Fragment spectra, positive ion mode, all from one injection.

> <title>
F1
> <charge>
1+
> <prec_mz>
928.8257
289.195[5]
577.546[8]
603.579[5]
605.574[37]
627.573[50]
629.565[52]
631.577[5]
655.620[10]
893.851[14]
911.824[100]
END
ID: Composition C59H110NO6+; not identified further. A better scan would help confirm this. Retention 69.4 min.

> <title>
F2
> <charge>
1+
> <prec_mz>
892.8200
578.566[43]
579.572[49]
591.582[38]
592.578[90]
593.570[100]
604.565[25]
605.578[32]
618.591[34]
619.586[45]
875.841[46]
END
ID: Ion formula probably C56H108NO6+. The selected precursor is its M+2 isotope peak. Estimated probability 0.73. Retention 69.5 min.

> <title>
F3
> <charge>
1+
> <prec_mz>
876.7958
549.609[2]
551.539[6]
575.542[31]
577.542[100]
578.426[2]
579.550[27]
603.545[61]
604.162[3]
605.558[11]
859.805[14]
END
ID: Composition C55H106NO6+; not identified further. A better scan would help confirm this. Retention 69.6 min.

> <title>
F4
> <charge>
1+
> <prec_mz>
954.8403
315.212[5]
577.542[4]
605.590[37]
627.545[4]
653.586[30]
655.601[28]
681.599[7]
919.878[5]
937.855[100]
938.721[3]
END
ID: Ion formula probably C61H112NO6+. A better scan would help confirm this. Some main peaks are unassigned, so the spectrum may be mixed. Retention 69.6 min.

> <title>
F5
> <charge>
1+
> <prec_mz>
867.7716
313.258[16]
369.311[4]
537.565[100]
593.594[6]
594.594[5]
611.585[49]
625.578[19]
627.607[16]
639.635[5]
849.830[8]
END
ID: Ion formula probably C57H103O5+. A better scan would help confirm this. Retention 69.6 min.

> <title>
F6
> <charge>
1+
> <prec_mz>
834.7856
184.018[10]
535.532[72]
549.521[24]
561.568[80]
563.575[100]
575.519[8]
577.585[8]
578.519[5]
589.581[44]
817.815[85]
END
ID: Ion formula probably C53H104NO5+. A better scan would help confirm this. Retention 69.7 min.

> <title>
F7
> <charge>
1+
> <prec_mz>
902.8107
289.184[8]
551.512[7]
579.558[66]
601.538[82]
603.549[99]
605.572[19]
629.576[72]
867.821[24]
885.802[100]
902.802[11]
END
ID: Ion formula probably C57H108NO6+. Retention 69.7 min.

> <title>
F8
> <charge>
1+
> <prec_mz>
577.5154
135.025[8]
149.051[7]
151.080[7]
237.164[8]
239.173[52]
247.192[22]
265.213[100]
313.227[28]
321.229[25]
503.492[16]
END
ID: Ion formula probably C37H69O4+. A better scan would help confirm this. Retention 69.7 min.

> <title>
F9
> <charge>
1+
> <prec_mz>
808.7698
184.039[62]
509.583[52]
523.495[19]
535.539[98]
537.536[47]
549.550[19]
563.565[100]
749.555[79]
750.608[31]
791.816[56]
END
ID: Ion formula probably C51H102NO5+. Retention 69.8 min.

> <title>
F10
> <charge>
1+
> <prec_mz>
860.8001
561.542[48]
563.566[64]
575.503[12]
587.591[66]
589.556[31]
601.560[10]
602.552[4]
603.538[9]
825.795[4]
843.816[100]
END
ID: Ion formula probably C55H106NO5+. A better scan would help confirm this. Retention 69.8 min.

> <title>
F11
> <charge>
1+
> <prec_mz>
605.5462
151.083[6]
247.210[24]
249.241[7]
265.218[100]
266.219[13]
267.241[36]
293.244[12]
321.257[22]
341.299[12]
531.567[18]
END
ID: Composition C39H73O4+; not identified further. A better scan would help confirm this. Retention 69.8 min.

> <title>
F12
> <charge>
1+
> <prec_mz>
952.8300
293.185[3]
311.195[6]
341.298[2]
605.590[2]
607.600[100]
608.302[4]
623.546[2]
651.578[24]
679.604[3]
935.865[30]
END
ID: Composition C61H110NO6+; not identified further. Class: Glycerolipids. A better scan would help confirm this. Estimated probability 0.94. Retention 69.9 min.
Peaks:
  607.600 = C40H79O3+

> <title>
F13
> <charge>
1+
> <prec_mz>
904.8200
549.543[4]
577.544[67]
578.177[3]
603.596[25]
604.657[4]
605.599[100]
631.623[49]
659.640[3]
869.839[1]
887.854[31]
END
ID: Composition C57H108NO6+; not identified further. The selected precursor is its M+2 isotope peak. Retention 69.9 min.

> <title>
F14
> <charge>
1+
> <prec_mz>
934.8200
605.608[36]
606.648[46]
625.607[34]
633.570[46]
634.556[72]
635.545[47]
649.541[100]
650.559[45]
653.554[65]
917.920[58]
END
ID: Ion formula probably C61H108NO5+. This ion alone may not settle the call. Estimated probability 0.50. Retention 69.9 min.
Peaks:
  635.545 = C39H73NO5+•
  649.541 = C43H71NO3+•
  650.559 = C44H74O3+•

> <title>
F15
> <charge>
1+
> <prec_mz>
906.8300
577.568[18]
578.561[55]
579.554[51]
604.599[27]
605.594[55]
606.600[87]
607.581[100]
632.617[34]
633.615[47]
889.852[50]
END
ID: Ion formula probably C57H110NO6+. The selected precursor is its M+2 isotope peak. Retention 70.0 min.

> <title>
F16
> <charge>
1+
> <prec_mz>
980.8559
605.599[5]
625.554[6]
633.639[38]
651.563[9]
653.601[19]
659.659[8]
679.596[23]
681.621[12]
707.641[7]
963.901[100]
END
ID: Ion formula probably C63H114NO6+. A better scan would help confirm this. Some main peaks are unassigned, so the spectrum may be mixed. Retention 70.0 min.

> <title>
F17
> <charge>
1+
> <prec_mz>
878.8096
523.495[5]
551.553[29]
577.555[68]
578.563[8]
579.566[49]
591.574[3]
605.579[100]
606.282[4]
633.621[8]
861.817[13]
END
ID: Ion formula probably C55H108NO6+. A better scan would help confirm this. Retention 70.1 min.

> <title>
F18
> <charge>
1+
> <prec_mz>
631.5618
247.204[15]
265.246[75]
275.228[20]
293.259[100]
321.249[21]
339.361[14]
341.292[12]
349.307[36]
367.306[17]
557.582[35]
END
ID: Ion formula probably C41H75O4+. A better scan would help confirm this. Some main peaks are unassigned, so the spectrum may be mixed. Retention 70.2 min.

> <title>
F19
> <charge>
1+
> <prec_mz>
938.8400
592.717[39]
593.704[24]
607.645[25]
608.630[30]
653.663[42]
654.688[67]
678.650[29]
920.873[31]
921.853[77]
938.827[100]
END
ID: Ion formula probably C61H110NO5+. The selected precursor is its M+2 isotope peak. Retention 70.2 min.

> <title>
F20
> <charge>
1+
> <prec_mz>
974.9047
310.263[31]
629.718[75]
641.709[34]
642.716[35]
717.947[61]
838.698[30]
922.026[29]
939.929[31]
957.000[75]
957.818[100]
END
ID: Ion formula probably C62H120NO6+. Retention 70.2 min.

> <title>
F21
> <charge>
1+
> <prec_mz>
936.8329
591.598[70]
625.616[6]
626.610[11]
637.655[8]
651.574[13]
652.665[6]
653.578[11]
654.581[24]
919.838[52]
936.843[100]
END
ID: Ion formula probably C61H110NO5+. A better scan would help confirm this. Retention 70.3 min.

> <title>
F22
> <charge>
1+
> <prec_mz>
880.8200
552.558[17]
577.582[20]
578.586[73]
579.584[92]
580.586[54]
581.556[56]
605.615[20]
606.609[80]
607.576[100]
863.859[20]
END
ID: Ion formula probably C55H108NO6+. The selected precursor is its M+2 isotope peak. Retention 70.3 min.

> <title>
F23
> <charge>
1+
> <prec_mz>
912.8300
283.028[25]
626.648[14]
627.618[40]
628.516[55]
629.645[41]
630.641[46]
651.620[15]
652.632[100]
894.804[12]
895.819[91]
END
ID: Ion formula probably C59H110NO5+. A better scan would help confirm this. Retention 70.4 min.

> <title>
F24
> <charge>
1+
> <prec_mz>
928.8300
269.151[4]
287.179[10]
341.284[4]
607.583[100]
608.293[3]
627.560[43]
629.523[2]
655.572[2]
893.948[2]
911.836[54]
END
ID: Ion formula probably C59H110NO6+. A better scan would help confirm this. Retention 70.4 min.

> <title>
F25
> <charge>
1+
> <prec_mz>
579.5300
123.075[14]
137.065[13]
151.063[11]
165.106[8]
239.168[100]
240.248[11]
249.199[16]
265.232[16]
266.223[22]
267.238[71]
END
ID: Composition C37H71O4+; not identified further. A better scan would help confirm this. Retention 70.5 min.

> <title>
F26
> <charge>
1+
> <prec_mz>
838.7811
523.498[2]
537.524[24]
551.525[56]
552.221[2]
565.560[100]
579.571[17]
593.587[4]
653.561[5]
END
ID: Ion formula probably C52H104NO6+. Retention 70.5 min.

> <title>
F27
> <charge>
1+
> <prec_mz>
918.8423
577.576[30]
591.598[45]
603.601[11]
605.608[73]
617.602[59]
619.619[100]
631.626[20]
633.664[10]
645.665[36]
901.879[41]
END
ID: Ion formula probably C58H112NO6+. Retention 70.7 min.

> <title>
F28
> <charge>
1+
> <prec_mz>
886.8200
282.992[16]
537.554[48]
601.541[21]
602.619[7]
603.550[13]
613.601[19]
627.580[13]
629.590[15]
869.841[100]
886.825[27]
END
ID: Ion formula probably C57H108NO5+. A better scan would help confirm this. Some main peaks are unassigned, so the spectrum may be mixed. Retention 70.7 min.

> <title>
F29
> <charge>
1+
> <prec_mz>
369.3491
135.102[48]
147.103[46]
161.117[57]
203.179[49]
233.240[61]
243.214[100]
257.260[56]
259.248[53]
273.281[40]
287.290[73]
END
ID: Composition C27H45+; not identified further. A better scan would help confirm this. Some main peaks are unassigned, so the spectrum may be mixed. Retention 70.8 min.

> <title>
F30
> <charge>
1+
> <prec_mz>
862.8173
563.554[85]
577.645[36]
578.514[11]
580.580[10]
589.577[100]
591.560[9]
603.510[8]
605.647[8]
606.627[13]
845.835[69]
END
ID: Ion formula probably C55H108NO5+. A better scan would help confirm this. Retention 70.8 min.

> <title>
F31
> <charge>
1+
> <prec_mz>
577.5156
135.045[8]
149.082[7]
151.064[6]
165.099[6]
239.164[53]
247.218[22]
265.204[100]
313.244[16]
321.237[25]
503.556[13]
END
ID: Composition C37H69O4+; not identified further. A better scan would help confirm this. Retention 70.8 min.

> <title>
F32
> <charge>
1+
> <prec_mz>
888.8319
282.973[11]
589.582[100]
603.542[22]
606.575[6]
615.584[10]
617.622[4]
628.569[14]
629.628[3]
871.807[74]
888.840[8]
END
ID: Ion formula probably C57H110NO5+. Retention 70.8 min.

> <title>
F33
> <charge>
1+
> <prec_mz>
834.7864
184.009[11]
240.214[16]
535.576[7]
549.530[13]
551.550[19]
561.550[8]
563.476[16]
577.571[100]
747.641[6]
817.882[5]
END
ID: Ion formula probably C53H104NO5+. Retention 70.9 min.

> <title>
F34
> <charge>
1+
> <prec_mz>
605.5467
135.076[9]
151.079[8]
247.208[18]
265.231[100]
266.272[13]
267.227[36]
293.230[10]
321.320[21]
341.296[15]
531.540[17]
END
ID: Composition C39H73O4+; not identified further. A better scan would help confirm this. Retention 70.9 min.

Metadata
Species: Homo sapiens
Acquired on: LTQ Orbitrap Velos
Preparation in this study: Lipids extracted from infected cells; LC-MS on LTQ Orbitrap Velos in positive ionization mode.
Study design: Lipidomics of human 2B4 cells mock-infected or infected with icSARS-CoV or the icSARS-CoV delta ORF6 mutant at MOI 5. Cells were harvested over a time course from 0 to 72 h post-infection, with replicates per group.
Treatment: icSARS-CoV infection
Time: 36 h post-infection
Method: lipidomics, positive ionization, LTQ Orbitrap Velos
Material: cells
Strain: 2B4
Dose: MOI 5
Data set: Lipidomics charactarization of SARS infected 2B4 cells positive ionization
